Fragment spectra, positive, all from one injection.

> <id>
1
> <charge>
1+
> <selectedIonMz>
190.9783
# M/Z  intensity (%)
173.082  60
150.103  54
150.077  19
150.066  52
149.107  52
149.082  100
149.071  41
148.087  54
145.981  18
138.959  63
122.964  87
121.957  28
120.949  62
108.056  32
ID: Unknown. Eluted at 9.8 min.

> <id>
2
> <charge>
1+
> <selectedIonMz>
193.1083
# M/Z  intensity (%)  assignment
193.109  100  C9H13N4O+ (precursor)
176.082  59  C9H10N3O+ loss of NH3
153.065  23
152.118  17
152.082  60  C7H10N3O+ loss of C2H3N
151.098  44  C7H11N4+ loss of C2H2O
151.086  17  C8H11N2O+ loss of CH2N2
150.102  20  C8H12N3+ loss of HNCO
135.091  34  C8H11N2+ loss of CH2N2O
135.055  17  C7H7N2O+ loss of C2H6N2
135.044  72
134.071  27  C7H8N3+ loss of C2H5NO
107.060  15  C6H7N2+ loss of C3H6N2O
58.066  25  C3H8N+ loss of C6H5N3O
ID: Tentative composition C9H13N4O+. This scan alone may not settle the call. Estimated probability 0.78. Eluted at 11.8 min.

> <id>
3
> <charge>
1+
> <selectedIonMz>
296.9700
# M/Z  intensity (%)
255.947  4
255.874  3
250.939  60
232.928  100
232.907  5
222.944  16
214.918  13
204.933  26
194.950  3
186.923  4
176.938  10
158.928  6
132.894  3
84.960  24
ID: Reads as inorganic or metal-containing ion. Estimated probability 0.80. Eluted at 12.5 min.

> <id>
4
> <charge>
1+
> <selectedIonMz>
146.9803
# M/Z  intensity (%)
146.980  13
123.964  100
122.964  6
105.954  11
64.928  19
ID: Reads as inorganic or metal-containing ion. Estimated probability 0.80. Eluted at 9.8 min.

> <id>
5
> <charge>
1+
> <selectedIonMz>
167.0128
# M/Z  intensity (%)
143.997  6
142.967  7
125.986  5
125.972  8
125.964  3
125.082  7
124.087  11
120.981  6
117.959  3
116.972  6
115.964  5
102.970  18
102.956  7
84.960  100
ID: Reads as inorganic or metal-containing ion. Estimated probability 0.80. Eluted at 11.9 min.

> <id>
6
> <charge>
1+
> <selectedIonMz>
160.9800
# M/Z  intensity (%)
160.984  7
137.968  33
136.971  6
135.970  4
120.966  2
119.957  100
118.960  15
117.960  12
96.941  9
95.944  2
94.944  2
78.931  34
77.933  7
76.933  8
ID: Reads as inorganic or metal-containing ion. Estimated probability 0.80. Eluted at 11.9 min.

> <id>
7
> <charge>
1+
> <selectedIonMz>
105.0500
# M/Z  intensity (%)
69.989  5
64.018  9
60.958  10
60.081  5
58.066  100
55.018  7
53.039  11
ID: Fragments with one fitting formula: 58.066 C3H8N+. Eluted at 8.1 min.

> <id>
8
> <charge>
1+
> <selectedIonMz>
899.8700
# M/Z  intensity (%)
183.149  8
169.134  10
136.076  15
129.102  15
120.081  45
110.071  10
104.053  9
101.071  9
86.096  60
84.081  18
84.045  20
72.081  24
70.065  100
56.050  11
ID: Fragments with one fitting formula: 169.134 C9H17N2O+, 136.076 C8H10NO+, 129.102 C6H13N2O+, 120.081 C8H10N+, 110.071 C5H8N3+, 101.071 C4H9N2O+, 86.096 C5H12N+, 84.081 C5H10N+, 84.045 C4H6NO+, 72.081 C4H10N+, 70.065 C4H8N+, 56.050 C3H6N+. Often a marker: 136.076 (tyrosine immonium), 120.081 (phenylalanine immonium), 86.096 (leucine or isoleucine immonium); isomers are possible. Eluted at 5.9 min.

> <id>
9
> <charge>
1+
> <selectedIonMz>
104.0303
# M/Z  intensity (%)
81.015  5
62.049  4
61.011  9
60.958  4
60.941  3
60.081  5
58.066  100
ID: No annotation. Eluted at 8.2 min.

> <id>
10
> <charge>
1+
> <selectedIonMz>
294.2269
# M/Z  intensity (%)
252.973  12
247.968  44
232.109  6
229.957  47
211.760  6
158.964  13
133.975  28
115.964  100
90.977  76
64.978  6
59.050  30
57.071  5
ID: Reads as inorganic or metal-containing ion. Estimated probability 0.80. Eluted at 9.6 min.

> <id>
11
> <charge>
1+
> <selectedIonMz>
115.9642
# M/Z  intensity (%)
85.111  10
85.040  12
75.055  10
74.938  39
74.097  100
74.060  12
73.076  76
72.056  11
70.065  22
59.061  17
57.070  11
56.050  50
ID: Unassigned. Eluted at 9.8 min.

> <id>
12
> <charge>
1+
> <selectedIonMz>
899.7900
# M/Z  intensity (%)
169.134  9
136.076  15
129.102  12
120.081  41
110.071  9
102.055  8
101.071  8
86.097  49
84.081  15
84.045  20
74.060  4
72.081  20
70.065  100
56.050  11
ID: Fragments with one fitting formula: 169.134 C9H17N2O+, 136.076 C8H10NO+, 129.102 C6H13N2O+, 120.081 C8H10N+, 110.071 C5H8N3+, 102.055 C4H8NO2+, 101.071 C4H9N2O+, 86.097 C5H12N+, 84.081 C5H10N+, 84.045 C4H6NO+, 72.081 C4H10N+, 70.065 C4H8N+, 56.050 C3H6N+. Often a marker: 120.081 (phenylalanine immonium), 86.097 (leucine or isoleucine immonium), 84.081 (lysine or pipecolate immonium); isomers are possible. Eluted at 6.0 min.

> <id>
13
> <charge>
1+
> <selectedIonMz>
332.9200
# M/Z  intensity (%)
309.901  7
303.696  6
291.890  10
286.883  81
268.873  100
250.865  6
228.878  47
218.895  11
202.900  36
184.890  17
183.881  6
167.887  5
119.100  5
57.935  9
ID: Reads as inorganic or metal-containing ion. Estimated probability 0.80. Eluted at 9.9 min.

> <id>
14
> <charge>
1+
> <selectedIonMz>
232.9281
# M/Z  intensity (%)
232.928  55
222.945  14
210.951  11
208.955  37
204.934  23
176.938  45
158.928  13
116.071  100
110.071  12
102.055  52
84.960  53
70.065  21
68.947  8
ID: Reads as inorganic or metal-containing ion. Estimated probability 0.65. Eluted at 4.7 min.

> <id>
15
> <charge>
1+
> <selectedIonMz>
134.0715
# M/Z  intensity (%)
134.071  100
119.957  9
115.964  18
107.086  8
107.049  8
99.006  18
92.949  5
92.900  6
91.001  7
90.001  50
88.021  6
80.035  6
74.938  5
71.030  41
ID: Fragments with one fitting formula: 107.049 C7H7O+. Eluted at 5.9 min.

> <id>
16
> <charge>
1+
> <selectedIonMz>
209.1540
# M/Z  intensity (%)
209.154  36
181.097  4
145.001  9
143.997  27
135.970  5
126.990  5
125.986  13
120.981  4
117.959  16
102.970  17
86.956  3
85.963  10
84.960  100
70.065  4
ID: Tentative composition C13H21O2+. This spectrum alone may not be enough to confirm it. Some main peaks are unassigned, so the spectrum may be mixed. Eluted at 6.2 min.

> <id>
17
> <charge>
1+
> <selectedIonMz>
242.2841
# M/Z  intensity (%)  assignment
242.284  100  C16H36N+ (precursor)
190.014  6
160.124  6
85.101  8  C6H13+ loss of C10H23N
71.086  22  C5H11+ loss of C11H25N
57.070  43  C4H9+ loss of C12H27N
57.068  5
ID: Composition C16H36N+; not identified further. Likely class: Organonitrogen compounds. This scan alone may not settle the call. Estimated probability 0.98. Eluted at 6.8 min.

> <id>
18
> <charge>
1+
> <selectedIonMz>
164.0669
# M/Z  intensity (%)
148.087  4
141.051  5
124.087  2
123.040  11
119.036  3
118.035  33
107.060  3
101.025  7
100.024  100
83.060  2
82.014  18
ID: Likely magnesium adduct ion: MgC6H10N3O+. Estimated probability 0.56. Eluted at 11.9 min.

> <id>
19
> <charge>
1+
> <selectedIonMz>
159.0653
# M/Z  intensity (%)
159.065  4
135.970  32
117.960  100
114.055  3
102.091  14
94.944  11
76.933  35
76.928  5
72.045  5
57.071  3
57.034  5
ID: Reads as inorganic or metal-containing ion. Estimated probability 0.80. Eluted at 6.8 min.

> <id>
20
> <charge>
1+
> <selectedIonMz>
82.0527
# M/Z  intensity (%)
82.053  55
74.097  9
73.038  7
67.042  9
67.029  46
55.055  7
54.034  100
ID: Fragments with one fitting formula: 67.029 C3H3N2+, 54.034 C3H4N+. Eluted at 10.9 min.

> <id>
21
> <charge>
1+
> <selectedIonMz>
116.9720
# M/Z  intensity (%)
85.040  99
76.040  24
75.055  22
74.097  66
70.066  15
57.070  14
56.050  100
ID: Unassigned. Eluted at 9.8 min.

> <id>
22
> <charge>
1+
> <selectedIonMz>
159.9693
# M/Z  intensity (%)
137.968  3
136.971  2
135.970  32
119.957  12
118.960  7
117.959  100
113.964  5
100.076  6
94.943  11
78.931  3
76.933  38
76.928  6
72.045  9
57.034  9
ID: Reads as inorganic or metal-containing ion. Estimated probability 0.80. Eluted at 6.8 min.

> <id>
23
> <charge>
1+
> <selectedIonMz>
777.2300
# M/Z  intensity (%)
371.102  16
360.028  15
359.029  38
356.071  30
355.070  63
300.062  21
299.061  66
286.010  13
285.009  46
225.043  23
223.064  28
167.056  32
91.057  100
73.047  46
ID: Reads as siloxane background ion. Estimated probability 0.95. Eluted at 9.8 min.

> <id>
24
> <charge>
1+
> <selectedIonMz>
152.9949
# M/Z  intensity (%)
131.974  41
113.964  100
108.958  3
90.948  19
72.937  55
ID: Reads as inorganic or metal-containing ion. Estimated probability 0.80. Eluted at 3.7 min.

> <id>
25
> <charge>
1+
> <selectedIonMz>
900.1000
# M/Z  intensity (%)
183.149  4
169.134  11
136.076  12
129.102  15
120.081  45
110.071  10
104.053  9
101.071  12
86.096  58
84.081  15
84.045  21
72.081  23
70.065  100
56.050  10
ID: Fragments with one fitting formula: 169.134 C9H17N2O+, 136.076 C8H10NO+, 129.102 C6H13N2O+, 120.081 C8H10N+, 110.071 C5H8N3+, 101.071 C4H9N2O+, 86.096 C5H12N+, 84.081 C5H10N+, 84.045 C4H6NO+, 72.081 C4H10N+, 70.065 C4H8N+, 56.050 C3H6N+. Often a marker: 120.081 (phenylalanine immonium), 86.096 (leucine or isoleucine immonium), 84.081 (lysine or pipecolate immonium); isomers are possible. Eluted at 5.9 min.

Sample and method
Mass spectrometer: Q Exactive
Study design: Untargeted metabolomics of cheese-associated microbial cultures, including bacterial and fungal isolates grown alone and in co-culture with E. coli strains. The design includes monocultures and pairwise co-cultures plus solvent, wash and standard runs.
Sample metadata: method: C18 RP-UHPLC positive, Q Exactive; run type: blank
Project: cheese cultures - Jan 2018
Tags: cheese, bacteria, fungi, untargeted
